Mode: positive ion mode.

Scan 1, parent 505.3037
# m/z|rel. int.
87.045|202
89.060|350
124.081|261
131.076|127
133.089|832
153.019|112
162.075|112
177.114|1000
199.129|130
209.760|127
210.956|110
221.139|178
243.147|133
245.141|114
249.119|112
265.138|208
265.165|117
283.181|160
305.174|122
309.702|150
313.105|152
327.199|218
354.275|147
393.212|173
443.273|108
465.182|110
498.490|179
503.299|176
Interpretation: Low-mass fragments fit 89.060 C4H9O2+, 87.045 C4H7O2+. RT 242 s.

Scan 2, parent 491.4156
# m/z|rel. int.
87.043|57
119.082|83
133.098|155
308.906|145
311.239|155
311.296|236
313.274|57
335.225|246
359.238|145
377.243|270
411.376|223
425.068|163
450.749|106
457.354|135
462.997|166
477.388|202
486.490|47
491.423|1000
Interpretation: Composition C28H56N2NaO3+; not identified further. Another ion of the same compound would help confirm this. RT 474 s.

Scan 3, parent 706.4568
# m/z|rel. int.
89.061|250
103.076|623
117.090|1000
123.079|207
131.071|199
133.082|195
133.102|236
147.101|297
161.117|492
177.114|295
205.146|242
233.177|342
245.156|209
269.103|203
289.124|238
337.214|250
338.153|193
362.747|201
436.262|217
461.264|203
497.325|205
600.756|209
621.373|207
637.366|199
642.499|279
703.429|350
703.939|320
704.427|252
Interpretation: Low-mass fragments fit 89.061 C4H9O2+. Candidate ion formulas, none certain: C39H64NO10+ (score 0.11, explains 82%); C36H68NO10S+ (score 0.08, explains 86%). RT 351 s.

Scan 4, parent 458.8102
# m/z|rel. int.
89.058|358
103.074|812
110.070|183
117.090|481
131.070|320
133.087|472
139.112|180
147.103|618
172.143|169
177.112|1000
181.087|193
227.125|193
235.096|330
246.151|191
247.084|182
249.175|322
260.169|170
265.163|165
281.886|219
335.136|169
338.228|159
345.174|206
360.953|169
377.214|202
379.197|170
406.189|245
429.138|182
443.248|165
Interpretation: Low-mass fragments fit 172.143 C8H18N3O+, 89.058 C4H9O2+. RT 255 s.

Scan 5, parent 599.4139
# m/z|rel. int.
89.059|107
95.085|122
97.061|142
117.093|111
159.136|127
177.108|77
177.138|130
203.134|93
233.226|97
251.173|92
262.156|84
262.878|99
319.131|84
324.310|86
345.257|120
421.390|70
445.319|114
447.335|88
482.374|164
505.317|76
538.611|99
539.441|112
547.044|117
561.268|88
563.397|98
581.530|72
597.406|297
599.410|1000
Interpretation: Mass differences fit 2 H2O to 563.397. Low-mass fragments fit 89.059 C4H9O2+. RT 449 s.

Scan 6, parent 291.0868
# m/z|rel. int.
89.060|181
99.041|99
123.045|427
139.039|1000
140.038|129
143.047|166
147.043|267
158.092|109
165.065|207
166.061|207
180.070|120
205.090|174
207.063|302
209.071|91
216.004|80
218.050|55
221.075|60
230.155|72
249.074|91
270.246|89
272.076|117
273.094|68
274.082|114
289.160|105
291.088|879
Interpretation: Fragments: 207.063 C11H11O4+, 139.039 C7H7O3+, 123.045 C7H7O2+. Tentatively epicatechin, Oc1cc(O)c2c(c1)OC(c1ccc(O)c(O)c1)C(O)C2 or a related isomer (C15H14O6, [M+H]+). Class: Flavonoids. (p = 0.56). RT 143 s.
Candidates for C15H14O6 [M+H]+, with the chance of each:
- epicatechin, Oc1cc(O)c2c(c1)OC(c1ccc(O)c(O)c1)C(O)C2, p=0.26
- Oc1cc(C2Oc3cccc(O)c3CC2O)cc(O)c1O, p=0.04
- O=C1C=CC(C2Oc3cc(O)cc(O)c3CC2O)CC1=O, p=0.04
- not listed, p=0.66

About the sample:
Sample origin: Homo sapiens
Acquired on: maXis
Sample metadata: extract: ethanol-water 1:1; clinical group: healthy; method: C18 reverse phase, ESI positive, maXis; material: facial skin swab
Title: Shiseido skin samples
Repository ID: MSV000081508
